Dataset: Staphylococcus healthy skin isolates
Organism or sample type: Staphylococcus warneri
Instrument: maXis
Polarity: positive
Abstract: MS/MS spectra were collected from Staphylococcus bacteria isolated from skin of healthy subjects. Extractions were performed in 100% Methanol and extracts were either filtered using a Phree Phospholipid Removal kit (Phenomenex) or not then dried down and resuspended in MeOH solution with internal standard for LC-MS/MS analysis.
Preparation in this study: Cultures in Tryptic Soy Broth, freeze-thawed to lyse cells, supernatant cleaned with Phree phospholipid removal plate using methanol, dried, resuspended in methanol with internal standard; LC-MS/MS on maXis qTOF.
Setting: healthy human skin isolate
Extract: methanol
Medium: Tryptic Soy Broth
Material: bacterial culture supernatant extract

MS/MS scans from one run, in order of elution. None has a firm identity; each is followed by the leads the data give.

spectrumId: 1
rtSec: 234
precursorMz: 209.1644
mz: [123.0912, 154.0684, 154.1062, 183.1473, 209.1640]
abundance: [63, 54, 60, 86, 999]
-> Ion C12H21N2O+, likely [M+H]+ of C12H20N2O; structure open. A better scan would help confirm this.
Chance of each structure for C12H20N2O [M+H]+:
  [4-[butyl(methyl)amino]-6-methyl-3-pyridinyl]methanol, CCCCN(C)c1cc(C)ncc1CO (0.09)
  Cc1cc(N(C)CC(C)C)c(CO)cn1 (0.09)
  none of these (0.82)
Fragment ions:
  209.1640: C12H21N2O+ (precursor)
  183.1473: C10H19N2O+
  123.0912: C7H11N2+

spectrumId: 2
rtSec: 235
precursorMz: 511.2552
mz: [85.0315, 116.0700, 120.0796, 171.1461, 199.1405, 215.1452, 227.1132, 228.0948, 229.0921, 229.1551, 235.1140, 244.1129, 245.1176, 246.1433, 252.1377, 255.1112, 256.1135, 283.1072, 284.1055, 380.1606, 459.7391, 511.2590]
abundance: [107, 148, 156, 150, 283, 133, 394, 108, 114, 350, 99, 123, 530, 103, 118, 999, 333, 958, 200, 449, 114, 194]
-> Ion formula probably C27H35N4O6+.
Fragment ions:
  511.2590: C27H35N4O6+ (precursor)
  284.1055: C15H14N3O3+
  283.1072: C16H15N2O3+
  252.1377: C17H18NO+
  246.1433: C10H20N3O4+
  245.1176: C15H17O3+
  244.1129: C18H14N+
  235.1140: C17H15O+
  229.1551: C11H21N2O3+
  229.0921: C8H13N4O4+
  228.0948: C9H14N3O4+
  227.1132: C9H15N4O3+
  215.1452: C15H19O+
  120.0796: C8H10N+
  116.0700: C5H10NO2+

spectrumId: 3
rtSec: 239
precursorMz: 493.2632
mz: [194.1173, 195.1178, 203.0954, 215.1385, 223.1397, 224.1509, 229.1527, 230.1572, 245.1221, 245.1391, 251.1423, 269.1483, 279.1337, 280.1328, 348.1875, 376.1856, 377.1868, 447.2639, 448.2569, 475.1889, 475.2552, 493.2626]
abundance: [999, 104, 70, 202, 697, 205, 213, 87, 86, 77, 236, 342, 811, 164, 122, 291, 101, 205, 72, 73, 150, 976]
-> Ion C24H37N4O7+, likely [M+H]+ of C24H36N4O7; structure open.
Fragment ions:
  475.2552: C24H35N4O6+
  447.2639: C23H35N4O5+
  376.1856: C19H26N3O5+
  279.1337: C14H19N2O4+
  251.1423: C18H19O+
  245.1221: C9H17N4O4+
  229.1527: C11H21N2O3+
  224.1509: C9H22NO5+
  223.1397: C7H19N4O4+
  215.1385: C10H19N2O3+
  194.1173: C11H16NO2+

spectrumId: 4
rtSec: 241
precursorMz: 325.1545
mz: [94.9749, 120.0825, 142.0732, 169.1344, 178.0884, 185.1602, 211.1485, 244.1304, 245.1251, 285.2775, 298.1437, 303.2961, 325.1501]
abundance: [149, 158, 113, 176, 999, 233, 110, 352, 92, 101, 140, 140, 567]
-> Ion formula probably C19H21N2O3+. A better scan would help confirm this. Much of the strong signal is not assigned to this ion.

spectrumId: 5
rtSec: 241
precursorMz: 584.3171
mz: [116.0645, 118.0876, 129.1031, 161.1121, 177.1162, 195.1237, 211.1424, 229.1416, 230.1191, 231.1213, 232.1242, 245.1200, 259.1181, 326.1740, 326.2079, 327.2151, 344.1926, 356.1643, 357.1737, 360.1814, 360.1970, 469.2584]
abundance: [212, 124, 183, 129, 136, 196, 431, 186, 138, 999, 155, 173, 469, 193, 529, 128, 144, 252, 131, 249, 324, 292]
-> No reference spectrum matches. No formula scored well. Low-mass fragments fit 118.0876 C5H12NO2+.

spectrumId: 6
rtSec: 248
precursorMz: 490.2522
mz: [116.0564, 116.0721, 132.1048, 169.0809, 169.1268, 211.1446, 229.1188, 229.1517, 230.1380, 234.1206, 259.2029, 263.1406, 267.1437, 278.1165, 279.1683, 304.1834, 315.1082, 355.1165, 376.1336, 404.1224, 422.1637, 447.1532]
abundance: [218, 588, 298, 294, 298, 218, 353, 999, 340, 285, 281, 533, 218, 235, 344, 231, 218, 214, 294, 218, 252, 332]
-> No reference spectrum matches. No formula scored well. Low-mass fragments fit 116.0721 C5H10NO2+.

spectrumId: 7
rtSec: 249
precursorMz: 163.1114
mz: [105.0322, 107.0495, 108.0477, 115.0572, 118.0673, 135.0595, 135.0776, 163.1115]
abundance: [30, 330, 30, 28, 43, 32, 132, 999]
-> The ion is C11H15O+. A better scan would help confirm this.
Fragment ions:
  163.1115: C11H15O+ (precursor)
  107.0495: C7H7O+
  105.0322: C7H5O+

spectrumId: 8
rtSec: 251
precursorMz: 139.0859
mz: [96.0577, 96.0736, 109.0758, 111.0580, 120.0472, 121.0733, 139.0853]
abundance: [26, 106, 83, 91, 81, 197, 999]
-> The ion is C7H11N2O+. A better scan would help confirm this.

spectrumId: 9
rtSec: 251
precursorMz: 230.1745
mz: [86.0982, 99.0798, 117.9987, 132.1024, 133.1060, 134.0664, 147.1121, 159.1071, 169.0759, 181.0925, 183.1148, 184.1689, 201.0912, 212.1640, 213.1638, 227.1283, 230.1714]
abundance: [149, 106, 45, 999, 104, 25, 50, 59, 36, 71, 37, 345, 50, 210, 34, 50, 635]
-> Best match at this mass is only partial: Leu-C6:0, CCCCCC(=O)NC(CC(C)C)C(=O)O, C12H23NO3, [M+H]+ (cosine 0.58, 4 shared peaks). Formula candidates: C12H24NO3+ (52% of fragment height). The first would be C12H23NO3 as [M+H]+. If C12H24NO3+: main product ions: 212.1640 C12H22NO2+, 184.1689 C11H22NO+, 132.1024 C6H14NO2+, 99.0798 C6H11O+, 86.0982 C5H12N+. Precursor loses H2O to 212.1640, CH2O2 to 184.1689.

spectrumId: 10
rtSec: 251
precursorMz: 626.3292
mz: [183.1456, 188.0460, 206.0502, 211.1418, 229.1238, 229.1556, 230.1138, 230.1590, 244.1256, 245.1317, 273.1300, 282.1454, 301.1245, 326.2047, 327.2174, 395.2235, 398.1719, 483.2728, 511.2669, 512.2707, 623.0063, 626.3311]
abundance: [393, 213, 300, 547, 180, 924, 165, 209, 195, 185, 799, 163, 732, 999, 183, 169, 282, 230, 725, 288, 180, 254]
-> Ion C31H44N7O7+, likely [M+H]+ of C31H43N7O7; structure open. Class: Carboxylic acids and derivatives. A better scan would help confirm this.
Fragment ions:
  626.3311: C31H44N7O7+ (precursor)
  398.1719: C21H24N3O5+
  245.1317: C19H17+
  244.1256: C5H18N5O6+
  229.1556: C11H21N2O3+
  188.0460: C9H6N3O2+

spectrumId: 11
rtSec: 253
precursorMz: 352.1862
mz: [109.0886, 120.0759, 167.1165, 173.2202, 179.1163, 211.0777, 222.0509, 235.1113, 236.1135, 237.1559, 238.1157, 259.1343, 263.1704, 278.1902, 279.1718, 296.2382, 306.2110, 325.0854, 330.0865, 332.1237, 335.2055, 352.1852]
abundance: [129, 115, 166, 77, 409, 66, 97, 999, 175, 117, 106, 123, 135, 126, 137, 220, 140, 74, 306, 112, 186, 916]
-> The ion is C20H27NNaO3+. Another ion of the same compound would help confirm this.

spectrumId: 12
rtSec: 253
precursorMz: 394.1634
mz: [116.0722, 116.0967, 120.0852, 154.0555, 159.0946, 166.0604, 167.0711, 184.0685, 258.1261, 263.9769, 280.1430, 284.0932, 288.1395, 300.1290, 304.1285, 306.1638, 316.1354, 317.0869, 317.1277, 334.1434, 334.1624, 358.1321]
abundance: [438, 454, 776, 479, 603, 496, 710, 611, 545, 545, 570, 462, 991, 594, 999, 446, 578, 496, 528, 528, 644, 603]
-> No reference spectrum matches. Formula candidates: C15H28N3O7S+ (81% of fragment height). Precursor loses C2H4O2 to 334.1434. Low-mass fragments fit 116.0722 C5H10NO2+.

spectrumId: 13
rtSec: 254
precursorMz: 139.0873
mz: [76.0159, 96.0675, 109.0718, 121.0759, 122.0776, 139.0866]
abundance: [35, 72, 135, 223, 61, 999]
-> Ion formula probably C7H11N2O+.
Chance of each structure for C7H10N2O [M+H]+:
  CCc1cncc(CO)n1 (in silico) (0.10)
  7-methyl-6,7-dihydro-5H-pyrrolo[1,2-a]imidazol-6-ol, CC1c2nccn2CC1O (0.04)
  none of these (0.86)
Fragment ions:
  139.0866: C7H11N2O+ (precursor)
  121.0759: C7H9N2+

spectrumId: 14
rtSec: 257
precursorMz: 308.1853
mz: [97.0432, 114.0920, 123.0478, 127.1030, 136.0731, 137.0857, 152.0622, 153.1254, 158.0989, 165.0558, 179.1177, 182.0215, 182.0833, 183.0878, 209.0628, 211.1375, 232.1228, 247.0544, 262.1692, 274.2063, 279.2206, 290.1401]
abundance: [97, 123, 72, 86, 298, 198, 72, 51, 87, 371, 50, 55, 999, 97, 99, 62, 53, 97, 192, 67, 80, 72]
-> Ion formula probably C17H26NO4+. Much of the strong signal is not assigned to this ion.

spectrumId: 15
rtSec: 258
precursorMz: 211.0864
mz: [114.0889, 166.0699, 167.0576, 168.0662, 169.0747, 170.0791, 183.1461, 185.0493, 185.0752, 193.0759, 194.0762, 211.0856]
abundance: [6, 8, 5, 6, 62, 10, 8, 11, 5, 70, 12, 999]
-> [M+H]+ of C13H10N2O; best candidate, uncertain: 1-acetyl beta carboline, CC(=O)c1nccc2c1[nH]c1ccccc12. A better scan would help confirm this.
Chance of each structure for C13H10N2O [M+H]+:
  1-acetyl beta carboline, CC(=O)c1nccc2c1[nH]c1ccccc12 (0.66)
  1-perimidin-4-ylideneethanol, CC(O)=c1ccc2cccc3ncnc1c23 (0.06)
  none of these (0.28)
Fragment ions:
  211.0856: C13H11N2O+ (precursor)
  193.0759: C13H9N2+
  169.0747: C11H9N2+
